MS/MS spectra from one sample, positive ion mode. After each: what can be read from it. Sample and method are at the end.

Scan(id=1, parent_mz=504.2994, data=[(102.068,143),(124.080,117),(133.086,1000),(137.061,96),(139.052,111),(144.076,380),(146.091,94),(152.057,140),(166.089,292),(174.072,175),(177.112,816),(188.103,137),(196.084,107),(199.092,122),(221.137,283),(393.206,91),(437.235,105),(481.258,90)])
Likely formula C21H42O12 ([M+NH4]+, ion C21H46NO12+). This scan alone may not settle the call. Retention time: 319 s.
Candidates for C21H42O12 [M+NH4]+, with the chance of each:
0.25 COC(=O)COCCOCCOCCOCCOCCOCCOCCOCCOCCO
0.21 O=C(O)CCOCCOCCOCCOCCOCCOCCOCCOCCOCCO
0.54 other

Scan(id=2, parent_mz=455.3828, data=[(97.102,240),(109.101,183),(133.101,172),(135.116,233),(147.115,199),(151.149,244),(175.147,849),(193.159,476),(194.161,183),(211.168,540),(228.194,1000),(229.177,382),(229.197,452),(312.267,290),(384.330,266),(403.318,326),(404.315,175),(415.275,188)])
The ion at 228.194 would be the monomer if this is a proton-bound dimer. Tentative formulas, best first: C26H51N2O4+ (70% of fragment height). Small ions: 151.149 C11H19+, 133.101 C10H13+, 97.102 C7H13+. Retention time: 480 s.

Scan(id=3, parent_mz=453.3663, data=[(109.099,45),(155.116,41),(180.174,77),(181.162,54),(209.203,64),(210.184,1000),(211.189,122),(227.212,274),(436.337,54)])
Ion formula probably C26H49N2O4+. This scan alone may not settle the call. Retention time: 464 s.

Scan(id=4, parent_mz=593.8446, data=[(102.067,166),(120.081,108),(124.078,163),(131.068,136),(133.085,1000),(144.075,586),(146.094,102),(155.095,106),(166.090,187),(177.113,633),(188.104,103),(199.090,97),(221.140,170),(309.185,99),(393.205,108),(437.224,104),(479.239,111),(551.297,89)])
Small ions: 144.075 C5H10N3O2+, 120.081 C8H10N+. Retention time: 301 s.

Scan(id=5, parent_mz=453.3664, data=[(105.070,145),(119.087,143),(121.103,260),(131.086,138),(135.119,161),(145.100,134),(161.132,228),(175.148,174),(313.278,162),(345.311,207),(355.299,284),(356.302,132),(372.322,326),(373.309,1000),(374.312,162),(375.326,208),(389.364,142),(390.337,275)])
Tentative formulas, best first: C26H49N2O4+ (74% of fragment height). Small ions: 161.132 C12H17+, 131.086 C10H11+, 105.070 C8H9+. Retention time: 506 s.

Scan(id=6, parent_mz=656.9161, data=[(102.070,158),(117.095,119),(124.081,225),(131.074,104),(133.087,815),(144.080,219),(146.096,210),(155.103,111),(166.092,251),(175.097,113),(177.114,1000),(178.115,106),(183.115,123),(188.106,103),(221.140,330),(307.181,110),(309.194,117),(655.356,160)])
Small ions: 146.096 C10H12N+. Retention time: 310 s.

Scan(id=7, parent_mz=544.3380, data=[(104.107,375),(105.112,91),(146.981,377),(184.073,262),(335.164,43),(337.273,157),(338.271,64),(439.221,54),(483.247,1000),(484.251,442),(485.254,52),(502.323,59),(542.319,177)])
Composition C28H51NO7P+; not identified further. Much of the strong signal is not assigned to this ion. Retention time: 508 s.

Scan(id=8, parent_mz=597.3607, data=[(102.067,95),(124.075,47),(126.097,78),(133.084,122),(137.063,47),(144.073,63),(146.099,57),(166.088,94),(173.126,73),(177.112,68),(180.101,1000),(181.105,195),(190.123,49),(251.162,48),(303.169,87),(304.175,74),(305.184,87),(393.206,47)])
Tentatively Stercobilinogen, CCC1C(=O)NC(Cc2[nH]c(Cc3[nH]c(CC4NC(=O)C(C)C4CC)c(C)c3CCC(=O)O)c(CCC(=O)O)c2C)C1C (C33H48N4O6, [M+H]+). Class: Tetrapyrroles and derivatives. This scan alone may not settle the call. Retention time: 430 s.
Candidates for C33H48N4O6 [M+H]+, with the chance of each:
0.65 Stercobilinogen, CCC1C(=O)NC(Cc2[nH]c(Cc3[nH]c(CC4NC(=O)C(C)C4CC)c(C)c3CCC(=O)O)c(CCC(=O)O)c2C)C1C
0.35 other

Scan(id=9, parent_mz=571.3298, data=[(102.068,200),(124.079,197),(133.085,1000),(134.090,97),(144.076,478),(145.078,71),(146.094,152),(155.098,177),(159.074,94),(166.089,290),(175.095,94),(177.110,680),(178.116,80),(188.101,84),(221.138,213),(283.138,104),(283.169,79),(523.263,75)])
Ion formula probably C26H51O13+. This scan alone may not settle the call. Retention time: 297 s.

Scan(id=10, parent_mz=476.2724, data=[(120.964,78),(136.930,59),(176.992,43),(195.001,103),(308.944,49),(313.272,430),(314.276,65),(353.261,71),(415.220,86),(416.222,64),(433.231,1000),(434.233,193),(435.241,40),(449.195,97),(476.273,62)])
Likely the lipid LPE 16:0 (C21H44NO7P, [M+Na]+). Retention time: 519 s.

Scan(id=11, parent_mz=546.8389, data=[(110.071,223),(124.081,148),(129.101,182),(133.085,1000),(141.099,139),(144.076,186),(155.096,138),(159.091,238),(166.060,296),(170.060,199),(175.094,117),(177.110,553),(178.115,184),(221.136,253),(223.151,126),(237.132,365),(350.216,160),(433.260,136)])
No annotation. Retention time: 294 s.

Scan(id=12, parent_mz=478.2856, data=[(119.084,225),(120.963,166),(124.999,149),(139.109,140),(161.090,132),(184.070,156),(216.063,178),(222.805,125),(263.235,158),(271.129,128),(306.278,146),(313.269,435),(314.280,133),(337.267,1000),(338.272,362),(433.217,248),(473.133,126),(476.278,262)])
Neutral losses: C2H8NO4P to 337.267. Small ions: 161.090 C6H13N2O3+. Retention time: 512 s.

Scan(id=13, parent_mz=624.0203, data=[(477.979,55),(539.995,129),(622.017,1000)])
Likely inorganic or metal-containing ion. Retention time: 401 s.

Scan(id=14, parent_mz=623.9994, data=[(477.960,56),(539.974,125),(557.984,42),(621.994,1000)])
Likely inorganic or metal-containing ion. Retention time: 395 s.

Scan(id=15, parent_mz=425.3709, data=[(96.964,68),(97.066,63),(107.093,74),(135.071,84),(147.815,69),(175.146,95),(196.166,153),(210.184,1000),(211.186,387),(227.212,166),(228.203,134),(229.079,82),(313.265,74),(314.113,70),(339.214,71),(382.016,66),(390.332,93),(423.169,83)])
Ion formula probably C25H49N2O3+. This scan alone may not settle the call. Retention time: 449 s.

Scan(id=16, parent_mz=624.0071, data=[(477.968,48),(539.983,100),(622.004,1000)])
Likely inorganic or metal-containing ion. Retention time: 400 s.

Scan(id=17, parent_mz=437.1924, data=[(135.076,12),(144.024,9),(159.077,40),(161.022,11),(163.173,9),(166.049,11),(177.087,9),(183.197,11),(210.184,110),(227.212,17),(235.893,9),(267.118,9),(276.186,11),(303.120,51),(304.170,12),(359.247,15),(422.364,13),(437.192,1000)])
Ion formula probably C24H30NaO6+. This scan alone may not settle the call. Retention time: 470 s.

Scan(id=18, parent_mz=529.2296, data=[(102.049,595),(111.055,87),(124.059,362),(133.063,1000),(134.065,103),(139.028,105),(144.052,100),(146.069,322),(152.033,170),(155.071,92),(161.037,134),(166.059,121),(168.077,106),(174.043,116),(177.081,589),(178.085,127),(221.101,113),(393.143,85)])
Ion formula probably C24H43KO8P+. This ion alone may not settle the call. Retention time: 390 s.

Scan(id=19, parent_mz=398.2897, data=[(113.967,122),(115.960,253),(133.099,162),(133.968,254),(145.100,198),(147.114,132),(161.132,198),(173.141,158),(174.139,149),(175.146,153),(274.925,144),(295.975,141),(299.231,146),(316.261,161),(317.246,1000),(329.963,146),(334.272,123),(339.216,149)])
Ion formula probably C22H40NO5+. Much of the strong signal is not assigned to this ion. Retention time: 457 s.

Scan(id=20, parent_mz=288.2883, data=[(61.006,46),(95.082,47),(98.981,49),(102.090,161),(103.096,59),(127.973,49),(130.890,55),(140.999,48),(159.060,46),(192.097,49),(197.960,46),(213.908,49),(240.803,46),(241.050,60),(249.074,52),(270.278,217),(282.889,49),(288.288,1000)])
Ion formula probably C17H38NO2+. Retention time: 448 s.

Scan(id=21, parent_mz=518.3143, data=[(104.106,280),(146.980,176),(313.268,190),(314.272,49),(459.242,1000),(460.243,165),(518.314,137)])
Neutral losses: C3H9N to 459.242. Small ions: 104.106 C5H14NO+. Possible markers: 104.106 (choline). Retention time: 523 s.

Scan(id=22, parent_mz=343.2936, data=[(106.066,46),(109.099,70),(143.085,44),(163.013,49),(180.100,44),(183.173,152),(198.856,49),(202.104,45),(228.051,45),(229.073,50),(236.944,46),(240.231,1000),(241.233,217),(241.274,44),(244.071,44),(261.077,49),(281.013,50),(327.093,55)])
Ion formula probably C19H39N2O3+. Class: Carboxylic acids and derivatives. Retention time: 415 s.

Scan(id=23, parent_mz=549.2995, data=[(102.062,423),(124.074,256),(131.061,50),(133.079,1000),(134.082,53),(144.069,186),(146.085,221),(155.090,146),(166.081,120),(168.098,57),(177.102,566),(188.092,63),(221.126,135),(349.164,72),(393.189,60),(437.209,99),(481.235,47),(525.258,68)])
Ion formula probably C28H47NaO7P+. This ion alone may not settle the call. Retention time: 348 s.

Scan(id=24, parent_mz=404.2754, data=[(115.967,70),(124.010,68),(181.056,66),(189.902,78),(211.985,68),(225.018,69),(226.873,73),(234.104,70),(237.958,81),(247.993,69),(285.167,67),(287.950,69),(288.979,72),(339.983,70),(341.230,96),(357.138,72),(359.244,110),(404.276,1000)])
Ion formula probably C22H39NNaO4+. This ion alone may not settle the call. Retention time: 488 s.

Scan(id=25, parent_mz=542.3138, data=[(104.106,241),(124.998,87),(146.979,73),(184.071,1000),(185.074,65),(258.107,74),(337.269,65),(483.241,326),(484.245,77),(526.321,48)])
Neutral losses: C3H9N to 483.241. Small ions: 104.106 C5H14NO+. Possible markers: 104.106 (choline). Retention time: 512 s.

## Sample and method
Source: Homo sapiens
Acquired on: maXis
Run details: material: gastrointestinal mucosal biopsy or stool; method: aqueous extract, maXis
Dataset: Human dataset
Keywords: Human, Gastrointestinal tract
